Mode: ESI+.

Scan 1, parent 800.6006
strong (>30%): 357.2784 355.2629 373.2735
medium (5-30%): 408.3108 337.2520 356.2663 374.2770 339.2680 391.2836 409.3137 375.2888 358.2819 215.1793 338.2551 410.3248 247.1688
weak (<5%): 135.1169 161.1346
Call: Tentative composition C48H82NO8+. This ion alone may not settle the call. Estimated probability 0.72. Elutes at 303 s.
Peaks: 410.3248 C24H44NO4+; 408.3108 C24H42NO4+; 391.2836 C24H39O4+; 375.2888 C24H39O3+; 373.2735 C24H37O3+; 357.2784 C24H37O2+; 355.2629 C24H35O2+; 339.2680 C24H35O+; 337.2520 C24H33O+; 247.1688 C16H23O2+; 215.1793 C16H23+; 135.1169 C10H15+

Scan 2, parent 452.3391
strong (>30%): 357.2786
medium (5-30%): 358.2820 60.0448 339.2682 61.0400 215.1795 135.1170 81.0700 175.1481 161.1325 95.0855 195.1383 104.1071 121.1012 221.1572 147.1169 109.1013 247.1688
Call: Tentatively CC(=O)OC1CCC2(C)C(CCC3C2CC(O)C2(C)C(C(C)CCC(=O)O)CCC32)C1 or a related isomer (C26H42O5, [M+NH4]+). Likely class: Steroids and steroid derivatives. Estimated probability 0.51. Elutes at 301 s.
Possible structures for C26H42O5 [M+NH4]+ (probability): CC(=O)OC1CC2CC(O)CCC2(C)C2CCC3(C)C(C(C)CCC(=O)O)CCC3C12, p=0.11; CC(=O)OC1CCC2(C)C(CCC3C2CC(O)C2(C)C(C(C)CCC(=O)O)CCC32)C1, p=0.10; CC(=O)OC1CCC2(C)C(C1)CC(O)C1C2CCC2(C)C(C(C)CCC(=O)O)CCC12, p=0.09; CC(=O)OC1CC2C(CCC3CC(O)CCC32C)C2CCC(C(C)CCC(=O)O)C12C, p=0.05; something else, p=0.65
Peaks: 357.2786 C24H37O2+ (C2H9NO3 lost); 339.2682 C24H35O+ (C2H11NO4 lost); 247.1688 C16H23O2+; 215.1795 C16H23+; 195.1383 C12H19O2+; 175.1481 C13H19+; 161.1325 C12H17+; 147.1169 C11H15+; 135.1170 C10H15+; 121.1012 C9H13+; 109.1013 C8H13+; 95.0855 C7H11+; 81.0700 C6H9+

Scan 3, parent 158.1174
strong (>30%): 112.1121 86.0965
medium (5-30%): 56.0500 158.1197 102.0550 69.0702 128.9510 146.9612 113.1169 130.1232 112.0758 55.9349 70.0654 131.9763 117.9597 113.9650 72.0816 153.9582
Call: C8H16NO2+; most likely C8H15NO2 as [M+H]+. No structure assigned. Estimated probability 0.88. Elutes at 304 s.
Possible structures for C8H15NO2 [M+H]+ (probability): 2-methyl-4-(2-methylpropyl)-1,3-oxazolidin-5-one, CC(C)CC1NC(C)OC1=O, p=0.09; 2-(ethenylamino)-4-methylpentanoic acid, C=CNC(CC(C)C)C(=O)O, p=0.05; something else, p=0.86
Peaks: 130.1232 C7H16NO+ (CO lost); 112.1121 C7H14N+ (CH2O2 lost); 112.0758 C6H10NO+ (C2H6O lost); 102.0550 C4H8NO2+ (C4H8 lost); 86.0965 C5H12N+ (C3H4O2 lost); 72.0816 C4H10N+ (C4H6O2 lost); 70.0654 C4H8N+ (C4H8O2 lost); 69.0702 C5H9+ (C3H7NO2 lost); 56.0500 C3H6N+ (C5H10O2 lost)

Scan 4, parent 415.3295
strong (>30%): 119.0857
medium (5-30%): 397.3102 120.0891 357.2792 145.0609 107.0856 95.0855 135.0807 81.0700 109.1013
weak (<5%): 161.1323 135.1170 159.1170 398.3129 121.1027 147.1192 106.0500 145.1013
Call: Small ions: 119.0857 C9H11+, 109.1013 C8H13+, 107.0856 C8H11+, 95.0855 C7H11+, 81.0700 C6H9+. Formula: undetermined. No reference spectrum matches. Elutes at 309 s.

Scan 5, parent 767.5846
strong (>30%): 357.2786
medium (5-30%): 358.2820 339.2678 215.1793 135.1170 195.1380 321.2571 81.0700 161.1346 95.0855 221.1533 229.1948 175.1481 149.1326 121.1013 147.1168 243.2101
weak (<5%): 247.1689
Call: Tentatively CC(CCC(=O)OC1CCC2(C)C(CCC3C2CC(O)C2(C)C(C(C)CCC(=O)O)CCC32)C1)C1CCC2C3CCC4CC(O)CCC4(C)C3CC(O)C12C or a related isomer (C48H78O7, [M+H]+). Likely class: Steroids and steroid derivatives. Estimated probability 0.51. Elutes at 302 s.
Peaks: 357.2786 C24H37O2+; 339.2678 C24H35O+; 321.2571 C24H33+; 247.1689 C16H23O2+; 243.2101 C18H27+; 229.1948 C17H25+; 221.1533 C14H21O2+; 215.1793 C16H23+; 195.1380 C12H19O2+; 175.1481 C13H19+; 149.1326 C11H17+; 147.1168 C11H15+; 135.1170 C10H15+; 121.1013 C9H13+; 95.0855 C7H11+; 81.0700 C6H9+

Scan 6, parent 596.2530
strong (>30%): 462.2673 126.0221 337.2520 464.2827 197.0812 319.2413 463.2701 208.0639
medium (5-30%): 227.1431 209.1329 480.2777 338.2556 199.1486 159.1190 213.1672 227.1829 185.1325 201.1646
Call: Tentatively 3-Sulfocholyltaurine, CC(CCC(=O)NCCS(=O)(=O)O)C1CCC2C3C(O)CC4CC(OS(=O)(=O)O)CCC4(C)C3CC(O)C12C or a related isomer (C26H45NO10S2, [M+H]+). Likely class: Steroids and steroid derivatives. Estimated probability 0.52. Elutes at 307 s.
Possible structures for C26H45NO10S2 [M+H]+ (probability): 3-Sulfocholyltaurine, CC(CCC(=O)NCCS(=O)(=O)O)C1CCC2C3C(O)CC4CC(OS(=O)(=O)O)CCC4(C)C3CC(O)C12C, p=0.17; CC(CCC(=O)NCCS(=O)(=O)O)C1CCC2C3C(OS(=O)(=O)O)CC4CC(O)CCC4(C)C3CC(O)C12C, p=0.09; CC(CCC(=O)NCCS(=O)(=O)O)C1CCC2C3C(OS(=O)(=O)O)C(O)C4CC(O)CCC4(C)C3CCC12C, p=0.05; something else, p=0.69
Peaks: 480.2777 C22H42NO10+ (C4H4S2 lost); 464.2827 C22H42NO9+ (C4H4OS2 lost); 462.2673 C22H40NO9+ (C4H6OS2 lost); 337.2520 C24H33O+; 319.2413 C24H31+; 227.1829 C14H27S+; 227.1431 C16H19O+; 213.1672 C13H25S+; 209.1329 C16H17+; 208.0639 C7H14NO4S+; 201.1646 C15H21+; 199.1486 C15H19+; 197.0812 C10H13O4+; 185.1325 C14H17+; 126.0221 C2H8NO3S+

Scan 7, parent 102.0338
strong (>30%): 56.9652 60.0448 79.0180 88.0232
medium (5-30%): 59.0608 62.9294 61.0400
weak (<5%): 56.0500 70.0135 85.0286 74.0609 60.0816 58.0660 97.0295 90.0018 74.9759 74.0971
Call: Formula: undetermined. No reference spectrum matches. Elutes at 307 s.

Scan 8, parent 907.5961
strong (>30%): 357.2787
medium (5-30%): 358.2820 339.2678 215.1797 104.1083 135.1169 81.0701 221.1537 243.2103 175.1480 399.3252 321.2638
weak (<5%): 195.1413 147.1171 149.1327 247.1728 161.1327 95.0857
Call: Small ions: 135.1169 C10H15+, 81.0701 C6H9+. Formula: undetermined. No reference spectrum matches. Elutes at 305 s.

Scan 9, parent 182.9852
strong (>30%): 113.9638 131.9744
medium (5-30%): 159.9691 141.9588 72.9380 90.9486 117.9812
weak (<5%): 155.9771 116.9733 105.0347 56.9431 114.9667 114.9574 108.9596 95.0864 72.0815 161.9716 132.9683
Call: Reads as inorganic or metal-containing ion. Estimated probability 0.80. Elutes at 306 s.

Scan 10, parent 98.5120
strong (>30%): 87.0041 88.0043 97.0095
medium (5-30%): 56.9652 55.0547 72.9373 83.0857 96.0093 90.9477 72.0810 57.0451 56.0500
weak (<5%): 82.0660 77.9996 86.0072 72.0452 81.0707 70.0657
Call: Formula: undetermined. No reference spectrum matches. Elutes at 302 s.

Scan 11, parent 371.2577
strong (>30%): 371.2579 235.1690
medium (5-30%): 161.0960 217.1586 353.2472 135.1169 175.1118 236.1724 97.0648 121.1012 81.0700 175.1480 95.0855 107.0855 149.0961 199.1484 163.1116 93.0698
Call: [M+H]+ of C24H34O3, probably 3-oxochola-4,6-dien-24-oate, CC(CCC(=O)O)C1CCC2C3C=CC4=CC(=O)CCC4(C)C3CCC12C. Likely class: Steroids and steroid derivatives. Estimated probability 0.86. Elutes at 313 s.
Possible structures for C24H34O3 [M+H]+ (probability): 3-oxochola-4,6-dien-24-oate, CC(CCC(=O)O)C1CCC2C3C=CC4=CC(=O)CCC4(C)C3CCC12C, p=0.86; C=CCC1CC2=CC(=O)CCC2(C)C2CCC3(C)C(CC(=O)O)CCC3C12, p=0.03; something else, p=0.11
Peaks: 371.2579 C24H35O3+ (precursor); 353.2472 C24H33O2+ (H2O lost); 235.1690 C15H23O2+ (C9H12O lost); 217.1586 C15H21O+ (C9H14O2 lost); 199.1484 C15H19+ (C9H16O3 lost); 175.1480 C13H19+ (C11H16O3 lost); 175.1118 C12H15O+ (C12H20O2 lost); 163.1116 C11H15O+; 161.0960 C11H13O+; 149.0961 C10H13O+; 135.1169 C10H15+; 121.1012 C9H13+; 107.0855 C8H11+; 97.0648 C6H9O+; 95.0855 C7H11+; 93.0698 C7H9+; 81.0700 C6H9+

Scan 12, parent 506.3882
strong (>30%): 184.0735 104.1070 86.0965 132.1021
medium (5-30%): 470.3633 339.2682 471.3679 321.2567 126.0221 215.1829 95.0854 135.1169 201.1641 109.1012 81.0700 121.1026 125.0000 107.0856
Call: Small ions: 135.1169 C10H15+, 109.1012 C8H13+, 107.0856 C8H11+, 104.1070 C5H14NO+, 95.0854 C7H11+, 86.0965 C5H12N+, 81.0700 C6H9+. Formula: undetermined. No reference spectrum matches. Elutes at 307 s.

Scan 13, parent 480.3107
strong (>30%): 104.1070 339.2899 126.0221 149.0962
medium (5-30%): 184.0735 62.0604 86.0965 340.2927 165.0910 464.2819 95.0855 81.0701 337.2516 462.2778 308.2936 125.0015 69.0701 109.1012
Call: Tentative composition C23H47NO7P+. Likely class: Glycerophospholipids. Estimated probability 0.80. Elutes at 314 s.
Peaks: 339.2899 C21H39O3+ (C2H8NO4P lost); 337.2516 C17H38O4P+ (C6H9NO3 lost); 308.2936 C20H38NO+ (C3H9O6P lost); 184.0735 C5H15NO4P+; 165.0910 C10H13O2+; 149.0962 C10H13O+; 109.1012 C8H13+; 104.1070 C5H14NO+; 95.0855 C7H11+; 86.0965 C5H12N+; 81.0701 C6H9+; 69.0701 C5H9+; 62.0604 C2H8NO+

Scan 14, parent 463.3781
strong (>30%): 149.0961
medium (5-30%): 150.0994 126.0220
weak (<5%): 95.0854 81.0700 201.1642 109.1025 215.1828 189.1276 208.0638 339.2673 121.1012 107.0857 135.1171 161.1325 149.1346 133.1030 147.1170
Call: Tentative composition C29H51O4+. Estimated probability 0.78. Elutes at 306 s.
Peaks: 149.0961 C10H13O+; 95.0854 C7H11+; 81.0700 C6H9+

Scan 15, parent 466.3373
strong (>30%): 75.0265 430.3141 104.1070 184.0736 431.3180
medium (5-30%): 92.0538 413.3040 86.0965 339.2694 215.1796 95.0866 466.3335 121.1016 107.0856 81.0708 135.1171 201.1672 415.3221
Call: Small ions: 135.1171 C10H15+, 121.1016 C9H13+, 107.0856 C8H11+, 104.1070 C5H14NO+, 95.0866 C7H11+, 86.0965 C5H12N+, 81.0708 C6H9+. Formula: undetermined. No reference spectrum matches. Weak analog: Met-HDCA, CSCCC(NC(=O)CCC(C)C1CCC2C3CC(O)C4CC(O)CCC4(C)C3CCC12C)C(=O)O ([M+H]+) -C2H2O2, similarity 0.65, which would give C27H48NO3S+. Elutes at 307 s.

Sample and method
Organism: Mus musculus
MS platform: Q-Exactive
Preparation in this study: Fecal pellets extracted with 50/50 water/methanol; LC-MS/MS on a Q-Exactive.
Material: feces
Extract: 50/50 water/methanol
Dose: 4 weeks
Treatment: room air control
Cage: 11
Setting: On counter
Genotype: LDLR knockout
Latitude and longitude as deposited: 32.84 N, 117.26 W
Time: collection 7
Medium: high-fat diet
Project: Mouse Fecal Metabolites
